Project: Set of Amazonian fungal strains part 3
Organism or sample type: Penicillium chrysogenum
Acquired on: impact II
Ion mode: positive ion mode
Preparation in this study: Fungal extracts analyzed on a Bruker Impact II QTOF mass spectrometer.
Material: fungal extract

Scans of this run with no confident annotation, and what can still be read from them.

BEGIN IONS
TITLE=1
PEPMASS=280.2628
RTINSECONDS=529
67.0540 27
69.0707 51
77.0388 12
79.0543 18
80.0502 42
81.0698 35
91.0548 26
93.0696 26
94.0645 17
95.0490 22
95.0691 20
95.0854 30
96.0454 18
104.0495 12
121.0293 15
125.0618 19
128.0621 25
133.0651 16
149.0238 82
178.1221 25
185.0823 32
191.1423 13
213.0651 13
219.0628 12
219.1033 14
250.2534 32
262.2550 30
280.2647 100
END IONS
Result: Ion formula C18H34NO+; adduct and structure open.

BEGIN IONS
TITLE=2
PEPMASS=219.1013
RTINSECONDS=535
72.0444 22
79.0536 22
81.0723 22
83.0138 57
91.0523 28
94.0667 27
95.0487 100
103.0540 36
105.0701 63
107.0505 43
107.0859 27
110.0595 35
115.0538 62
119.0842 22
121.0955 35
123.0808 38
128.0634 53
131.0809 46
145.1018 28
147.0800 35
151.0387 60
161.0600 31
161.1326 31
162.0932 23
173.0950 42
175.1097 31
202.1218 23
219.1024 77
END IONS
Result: Neutral losses: C5H8 to 151.0387, C2H2O3 to 145.1018. Fragments with one fitting formula: 145.1018 C11H13+, 123.0808 C8H11O+, 115.0538 C9H7+, 107.0859 C8H11+, 105.0701 C8H9+, 103.0540 C8H7+, 83.0138 C4H3O2+, 79.0536 C6H7+, 72.0444 C3H6NO+.

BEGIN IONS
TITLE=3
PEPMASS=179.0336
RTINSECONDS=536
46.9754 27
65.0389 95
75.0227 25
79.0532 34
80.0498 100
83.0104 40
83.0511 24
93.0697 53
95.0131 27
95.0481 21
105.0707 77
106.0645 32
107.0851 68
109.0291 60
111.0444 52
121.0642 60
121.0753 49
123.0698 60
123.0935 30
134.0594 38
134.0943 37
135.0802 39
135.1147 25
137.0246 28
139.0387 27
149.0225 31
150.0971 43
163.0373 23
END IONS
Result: Best ion formula, uncertain: C9H7O4+. Much of the strong signal is not assigned to this ion.

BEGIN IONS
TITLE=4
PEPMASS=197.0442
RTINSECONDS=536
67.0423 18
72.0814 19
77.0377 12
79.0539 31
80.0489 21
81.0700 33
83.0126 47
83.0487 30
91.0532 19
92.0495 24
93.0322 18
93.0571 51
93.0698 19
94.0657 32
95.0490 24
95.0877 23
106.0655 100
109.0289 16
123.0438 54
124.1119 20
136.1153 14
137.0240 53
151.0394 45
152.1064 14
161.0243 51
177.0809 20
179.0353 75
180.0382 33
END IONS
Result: Neutral losses: H2O to 179.0353, 2 H2O to 161.0243, C2H4O2 to 137.0240, C2H2O3 to 123.0438. Fragments with one fitting formula: 109.0289 C6H5O2+, 93.0698 C7H9+, 92.0495 C6H6N+, 83.0126 C4H3O2+, 79.0539 C6H7+.

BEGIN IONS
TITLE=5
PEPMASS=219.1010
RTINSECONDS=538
77.0394 28 C6H5+
83.0133 51 C4H3O2+
91.0545 31 C7H7+
93.0674 20
94.0669 21
95.0846 25 C7H11+
103.0539 30 C8H7+
105.0712 20
111.0444 20 C6H7O2+
111.0801 24 C7H11O+
115.0551 48 C9H7+
123.0437 37 C7H7O2+ (C6H8O lost)
129.0700 35 C10H9+ (C3H6O3 lost)
135.0805 30 C9H11O+ (C4H4O2 lost)
137.0595 18 C8H9O2+ (C5H6O lost)
144.0563 17 C10H8O+•
145.1015 45 C11H13+ (C2H2O3 lost)
151.0410 100
163.0775 20
163.1115 19 C11H15O+ (C2O2 lost)
169.0498 39
175.0755 24 C11H11O2+ (C2H4O lost)
176.0836 26 C11H12O2+•
191.1065 71 C12H15O2+ (CO lost)
192.1112 23
201.0914 30 C13H13O2+ (H2O lost)
204.0780 48 C12H12O3+•
219.1023 65 precursor
END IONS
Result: Likely formula C13H14O3 ([M+H]+, ion C13H15O3+). Confidence 0.84.
Ranked candidates for C13H14O3 [M+H]+: CC=CC=CC=Cc1cc(O)c(C)c(=O)o1 (in silico): 0.07 | 4-hydroxy-3,7,7-trimethylcyclohepta[b]pyran-2-one, Cc1c(O)c2c(oc1=O)C=CC(C)(C)C=C2: 0.06 | something else: 0.87

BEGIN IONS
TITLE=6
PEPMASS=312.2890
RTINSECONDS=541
67.0542 6 C5H7+
68.0496 4
69.0698 9 C5H9+
79.0545 12 C6H7+
81.0699 15 C6H9+
82.0656 7 C5H8N+
83.0857 9 C6H11+
86.0601 38 C4H8NO+
91.0544 8 C7H7+
93.0700 7 C7H9+
94.0654 3
95.0856 16 C7H11+
97.1012 8 C7H13+
105.0700 7 C8H9+
107.0858 3
108.0812 3
109.1012 10 C8H13+
111.1170 4 C8H15+
119.0857 4
121.1018 3
123.1168 3
133.1012 5 C10H13+
147.1168 5 C11H15+
259.2424 4
264.2687 12 C18H34N+ (CH4O2 lost)
276.2685 8 C19H34N+ (2 H2O lost)
294.2791 100 C19H36NO+ (H2O lost)
295.2826 17
END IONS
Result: A weak lead: SPB 19:2;O2, C19H37NO2, [M+H]+. Confidence 0.87.

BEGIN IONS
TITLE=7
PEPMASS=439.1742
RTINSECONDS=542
67.0540 4 C5H7+
83.0129 11 C4H3O2+
91.0542 7 C7H7+
95.0492 9 C6H7O+
105.0696 4 C8H9+
119.0855 8 C9H11+
128.0622 2 C10H8+•
129.0692 4 C10H9+
131.0852 2 C10H11+
133.0652 2 C9H9O+
147.0804 8 C10H11O+
148.0866 2
149.0961 2 C10H13O+
155.0848 2 C12H11+
173.0965 2 C12H13O+
175.0754 10 C11H11O2+
193.0861 2 C11H13O3+
210.1039 2 C15H14O+•
219.1022 3 C13H15O3+
225.0907 2 C15H13O2+
235.1113 2 C17H15O+
247.0968 7 C14H15O4+
263.1067 2 C18H15O2+
281.1162 2 C18H17O3+
321.1842 4 C22H25O2+
349.1797 3 C23H25O3+ (C2H2O4 lost)
377.1743 5 C24H25O4+ (CH2O3 lost)
439.1746 100 precursor
END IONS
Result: Best ion formula, uncertain: C25H27O7+. Confidence 0.87.

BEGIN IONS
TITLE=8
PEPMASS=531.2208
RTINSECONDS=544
83.0491 10 C5H7O+
95.0492 38 C6H7O+
135.0443 13 C8H7O2+
137.0601 16 C8H9O2+
153.0551 9 C8H9O3+
155.0705 24 C8H11O3+
165.0549 12 C9H9O3+
173.0968 10 C12H13O+
179.0341 25 C9H7O4+
181.0498 24 C9H9O4+
205.0866 9 C12H13O3+
219.1016 9 C13H15O3+
231.1014 12 C14H15O3+
245.0810 10 C14H13O4+
247.0963 26 C14H15O4+
249.1120 49 C14H17O4+
251.1278 30 C14H19O4+
263.0921 9 C14H15O5+
265.1071 30 C14H17O5+
267.1224 17 C14H19O5+
281.1020 14 C14H17O6+
477.1899 11 C28H29O7+ (3 H2O lost)
495.2010 32 C28H31O8+ (2 H2O lost)
496.2047 10
513.2117 100 C28H33O9+ (H2O lost)
514.2151 25
517.2283 12
531.2223 73 precursor
END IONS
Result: Likely formula C28H34O10 ([M+H]+, ion C28H35O10+). Confidence 0.72.

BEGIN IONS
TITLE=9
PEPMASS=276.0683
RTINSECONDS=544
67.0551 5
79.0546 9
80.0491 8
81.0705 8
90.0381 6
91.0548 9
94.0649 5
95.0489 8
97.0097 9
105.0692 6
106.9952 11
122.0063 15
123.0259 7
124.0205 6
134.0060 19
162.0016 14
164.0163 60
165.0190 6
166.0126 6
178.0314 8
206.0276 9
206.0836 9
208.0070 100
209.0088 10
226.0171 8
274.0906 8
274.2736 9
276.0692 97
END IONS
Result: Ranked ion formulas (unconfirmed): C14H14NO3S+ (score 0.86, explains 80%). The first would be C14H13NO3S as [M+H]+. Under C14H14NO3S+: assigned ions: 208.0070 C9H6NO3S+, 206.0276 C10H8NO2S+, 178.0314 C9H8NOS+, 164.0163 C8H6NOS+, 134.0060 C7H4NS+, 123.0259 C7H7S+, 122.0063 C6H4NS+, 105.0692 C8H9+, 97.0097 C5H5S+, 95.0489 C6H7O+, 94.0649 C6H8N+, 91.0548 C7H7+, 90.0381 C3H8NS+, 81.0705 C6H9+, 80.0491 C5H6N+, 79.0546 C6H7+, 67.0551 C5H7+. Neutral losses: C5H8 to 208.0070.

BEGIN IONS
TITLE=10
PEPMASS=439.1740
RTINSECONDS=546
67.0542 4 C5H7+
83.0128 11 C4H3O2+
91.0543 6 C7H7+
95.0493 9 C6H7O+
105.0701 5 C8H9+
119.0858 6 C9H11+
128.0625 3 C10H8+•
129.0702 4 C10H9+
133.0645 2 C9H9O+
135.0801 2 C9H11O+
145.1014 3 C11H13+
147.0807 8 C10H11O+
149.0962 2 C10H13O+
159.0803 2 C11H11O+
175.0752 8 C11H11O2+
193.0862 2 C11H13O3+
209.0962 2 C15H13O+
219.1021 3 C13H15O3+
235.1113 3 C17H15O+
239.1066 2 C16H15O2+
247.0966 7 C14H15O4+
281.1168 2 C18H17O3+
293.1533 2 C20H21O2+
321.1848 3 C22H25O2+
349.1794 4 C23H25O3+ (C2H2O4 lost)
351.1950 2 C23H27O3+ (C2O4 lost)
377.1745 5 C24H25O4+ (CH2O3 lost)
439.1748 100 precursor
END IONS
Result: Best ion formula, uncertain: C25H27O7+. Confidence 0.87.

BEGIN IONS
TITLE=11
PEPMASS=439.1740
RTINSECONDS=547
67.0543 5 C5H7+
83.0128 15 C4H3O2+
91.0544 8 C7H7+
95.0493 13 C6H7O+
105.0697 5 C8H9+
117.0699 3 C9H9+
119.0856 10 C9H11+
128.0621 4 C10H8+•
129.0697 6 C10H9+
133.0648 4 C9H9O+
145.1012 2 C11H13+
147.0806 11 C10H11O+
149.0966 3 C10H13O+
173.0966 2 C12H13O+
175.0755 9 C11H11O2+
193.0861 4 C11H13O3+
209.0963 3 C15H13O+
219.1017 3 C13H15O3+
223.1116 2 C16H15O+
235.1112 2 C17H15O+
247.0970 7 C14H15O4+
259.1115 2 C19H15O+
281.1173 3 C18H17O3+
293.1541 3 C20H21O2+
321.1848 3 C22H25O2+
349.1800 3 C23H25O3+ (C2H2O4 lost)
377.1740 5 C24H25O4+ (CH2O3 lost)
439.1746 100 precursor
END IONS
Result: Best ion formula, uncertain: C25H27O7+. Confidence 0.87.

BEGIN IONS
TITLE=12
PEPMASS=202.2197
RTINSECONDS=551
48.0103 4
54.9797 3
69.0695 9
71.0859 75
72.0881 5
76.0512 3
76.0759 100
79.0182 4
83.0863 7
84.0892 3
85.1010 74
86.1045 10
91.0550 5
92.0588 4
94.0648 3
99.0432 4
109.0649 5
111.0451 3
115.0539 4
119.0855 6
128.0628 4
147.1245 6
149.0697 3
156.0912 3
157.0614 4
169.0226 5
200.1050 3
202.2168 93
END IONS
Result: Not annotated.

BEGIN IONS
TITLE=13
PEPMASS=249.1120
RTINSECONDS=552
65.0383 15 C5H5+
67.0540 35 C5H7+
79.0546 46 C6H7+
81.0708 15 C6H9+
83.0128 48 C4H3O2+
83.0491 27 C5H7O+
91.0547 45 C7H7+
93.0354 11
95.0490 100 C6H7O+
105.0694 14 C8H9+
107.0496 18 C7H7O+
109.0282 13 C6H5O2+
109.1021 14 C8H13+
115.0537 49 C9H7+
118.0618 13
119.0868 14
128.0617 12 C10H8+•
135.0436 14 C8H7O2+
137.0588 21
151.0389 13 C8H7O3+ (C6H10O lost)
153.0577 12
161.0592 14 C10H9O2+ (C4H8O2 lost)
163.0414 16
165.0540 15 C9H9O3+ (C5H8O lost)
179.0330 20 C9H7O4+ (C5H10 lost)
181.0515 32
191.1065 21 C12H15O2+ (C2H2O2 lost)
247.0965 39
END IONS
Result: Best ion formula, uncertain: C14H17O4+. Confidence 0.89.

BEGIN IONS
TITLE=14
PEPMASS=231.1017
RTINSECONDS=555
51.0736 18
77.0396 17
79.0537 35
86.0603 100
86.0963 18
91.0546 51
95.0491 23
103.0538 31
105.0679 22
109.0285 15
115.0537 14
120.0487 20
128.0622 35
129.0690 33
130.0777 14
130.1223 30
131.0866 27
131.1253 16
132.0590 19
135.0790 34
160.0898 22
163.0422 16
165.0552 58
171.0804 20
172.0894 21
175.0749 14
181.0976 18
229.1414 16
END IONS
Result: Neutral losses: C2H4O2 to 171.0804. Fragments with one fitting formula: 131.0866 C10H11+, 115.0537 C9H7+, 103.0538 C8H7+, 91.0546 C7H7+, 86.0963 C5H12N+, 86.0603 C4H8NO+, 79.0537 C6H7+, 77.0396 C6H5+. Commonly read as 91.0546 (benzyl or tropylium), 86.0963 (leucine or isoleucine immonium), though other structures fit.

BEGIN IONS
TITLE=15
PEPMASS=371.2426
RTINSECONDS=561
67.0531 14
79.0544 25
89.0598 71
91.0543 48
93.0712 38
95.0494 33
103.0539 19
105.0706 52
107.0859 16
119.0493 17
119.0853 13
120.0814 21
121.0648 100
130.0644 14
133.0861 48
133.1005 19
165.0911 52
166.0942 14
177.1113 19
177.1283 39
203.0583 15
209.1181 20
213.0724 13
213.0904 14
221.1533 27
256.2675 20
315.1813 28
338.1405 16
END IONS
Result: Ranked ion formulas (unconfirmed): C20H35O6+ (score 0.56, explains 87%). The first would be C20H34O6 as [M+H]+. Under C20H35O6+: assigned ions: 315.1813 C16H27O6+, 221.1533 C14H21O2+, 209.1181 C12H17O3+, 177.1283 C12H17O+, 177.1113 C8H17O4+, 165.0911 C10H13O2+, 133.1005 C10H13+, 133.0861 C6H13O3+, 121.0648 C8H9O+, 119.0853 C9H11+, 119.0493 C8H7O+, 107.0859 C8H11+, 105.0706 C8H9+, 103.0539 C8H7+, 95.0494 C6H7O+, 91.0543 C7H7+, 89.0598 C4H9O2+, 79.0544 C6H7+. Neutral losses: C4H8 to 315.1813.

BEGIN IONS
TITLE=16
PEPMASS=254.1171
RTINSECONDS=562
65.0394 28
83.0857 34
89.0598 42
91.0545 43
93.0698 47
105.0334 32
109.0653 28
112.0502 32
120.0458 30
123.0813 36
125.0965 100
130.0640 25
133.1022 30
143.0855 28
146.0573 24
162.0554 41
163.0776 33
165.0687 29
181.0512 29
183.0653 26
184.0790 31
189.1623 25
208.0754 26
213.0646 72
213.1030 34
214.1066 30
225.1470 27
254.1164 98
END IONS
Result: Neutral losses: C2H6O to 208.0754. Fragments with one fitting formula: 143.0855 C11H11+, 133.1022 C10H13+, 125.0965 C8H13O+, 123.0813 C8H11O+, 109.0653 C7H9O+, 93.0698 C7H9+, 91.0545 C7H7+, 89.0598 C4H9O2+, 83.0857 C6H11+, 65.0394 C5H5+. Commonly read as 91.0545 (benzyl or tropylium), 89.0598 (polyethylene glycol unit), though other structures fit.

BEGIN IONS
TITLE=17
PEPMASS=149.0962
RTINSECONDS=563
77.0390 56 C6H5+ (C4H8O lost)
81.0371 20
81.0755 5
91.0551 100 C7H7+ (C3H6O lost)
93.0343 13 C6H5O+ (C4H8 lost)
93.0709 34 C7H9+ (C3H4O lost)
94.0714 25
95.0856 11 C7H11+ (C3H2O lost)
105.0693 15 C8H9+ (C2H4O lost)
106.0499 14
108.0564 28 C7H8O+•
109.0095 12
109.1014 14
110.0579 10
119.0497 8 C8H7O+ (C2H6 lost)
121.0662 98
129.0704 9
133.0639 5
135.0923 11
146.0970 6
149.0971 8 precursor
END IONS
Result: Likely formula C10H12O ([M+H]+, ion C10H13O+). Confidence 0.84.
Ranked candidates for C10H12O [M+H]+: Anethole, CC=Cc1ccc(OC)cc1: 0.21 | 2-Allyl-6-methylphenol, C=CCc1cccc(C)c1O: 0.04 | something else: 0.75

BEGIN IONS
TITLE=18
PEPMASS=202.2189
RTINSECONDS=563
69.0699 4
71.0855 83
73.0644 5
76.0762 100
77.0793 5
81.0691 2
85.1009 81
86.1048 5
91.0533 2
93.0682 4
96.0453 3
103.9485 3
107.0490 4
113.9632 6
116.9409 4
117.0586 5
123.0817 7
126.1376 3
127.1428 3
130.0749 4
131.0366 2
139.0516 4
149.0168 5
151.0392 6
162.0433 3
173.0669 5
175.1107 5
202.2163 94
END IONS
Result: Fragments with one fitting formula: 76.0762 C3H10NO+.

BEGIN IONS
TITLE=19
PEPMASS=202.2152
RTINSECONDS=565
58.0641 5
71.0855 100 C5H11+
72.0892 7
76.0758 84 C3H10NO+
77.0377 6
77.0803 17
85.1013 77 C6H13+
86.1002 4
90.9463 4
91.0556 8
103.0536 5
106.0704 6
107.0761 8
115.0547 4
118.9604 3
128.0622 8
129.0671 4
137.0600 4
139.0536 4
142.0617 4
144.0565 5
147.0210 3
148.0451 4
158.0114 4
176.1422 4
184.0771 5
197.0540 5
202.2165 95 precursor
END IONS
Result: Likely formula C12H27NO ([M+H]+, ion C12H28NO+). A better scan would help confirm this. Confidence 0.82.
